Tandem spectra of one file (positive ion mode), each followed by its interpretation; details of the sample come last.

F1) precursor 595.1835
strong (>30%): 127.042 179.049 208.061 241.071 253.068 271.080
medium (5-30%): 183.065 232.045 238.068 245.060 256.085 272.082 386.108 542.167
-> Tentative formulas, best first: C32H27N4O8+ (100% of fragment height). Neutral losses: C12H20O10 to 271.080. tR 92 s.

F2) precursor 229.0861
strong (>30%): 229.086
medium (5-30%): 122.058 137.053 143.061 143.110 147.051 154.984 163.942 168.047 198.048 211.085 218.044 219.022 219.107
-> Best ion formula, uncertain: C14H13O3+. A better scan would help confirm this. Some main peaks are unassigned, so the spectrum may be mixed. tR 92 s.

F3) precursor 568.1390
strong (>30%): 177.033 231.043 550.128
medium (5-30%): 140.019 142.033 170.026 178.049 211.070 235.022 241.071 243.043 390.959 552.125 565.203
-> Tentative formulas, best first: C24H24F2N3O11+ (91% of fragment height); C27H26N3O9S+ (92% of fragment height); C21H25F3N3O12+ (92% of fragment height). Neutral losses: H2O to 550.128. tR 93 s.

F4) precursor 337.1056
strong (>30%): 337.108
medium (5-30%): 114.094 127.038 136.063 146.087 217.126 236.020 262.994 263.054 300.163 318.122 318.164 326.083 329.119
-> Not annotated. tR 93 s.

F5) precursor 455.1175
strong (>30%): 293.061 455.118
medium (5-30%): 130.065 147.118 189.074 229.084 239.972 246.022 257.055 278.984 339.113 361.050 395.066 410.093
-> Best ion formula, uncertain: C18H24NaO12+. A better scan would help confirm this. tR 93 s.

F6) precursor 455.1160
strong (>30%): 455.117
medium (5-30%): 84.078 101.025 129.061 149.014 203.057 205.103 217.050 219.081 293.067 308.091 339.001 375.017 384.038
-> Best ion formula, uncertain: C18H24NaO12+. A better scan would help confirm this. tR 94 s.

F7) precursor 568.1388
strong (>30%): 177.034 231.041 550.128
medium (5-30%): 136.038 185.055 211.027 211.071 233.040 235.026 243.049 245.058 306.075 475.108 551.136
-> Tentative formulas, best first: C27H26N3O9S+ (97% of fragment height). Neutral losses: H2O to 550.128. tR 95 s.

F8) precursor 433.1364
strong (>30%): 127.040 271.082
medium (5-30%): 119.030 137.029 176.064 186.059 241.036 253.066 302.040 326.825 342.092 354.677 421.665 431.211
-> C18H25O12+; most likely C18H24O12 as [M+H]+. No structure assigned. A better scan would help confirm this. tR 98 s.
Peak assignments: 127.040 C6H7O3+; 241.036 C10H9O7+; 271.082 C12H15O7+

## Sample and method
Organism: Mus musculus
Mass spectrometer: maXis
Study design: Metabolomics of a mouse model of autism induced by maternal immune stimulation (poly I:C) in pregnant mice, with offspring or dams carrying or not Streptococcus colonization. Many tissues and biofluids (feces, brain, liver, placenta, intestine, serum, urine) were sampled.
Sample: treatment: poly I:C, no Streptococcus; material: liver
Dataset: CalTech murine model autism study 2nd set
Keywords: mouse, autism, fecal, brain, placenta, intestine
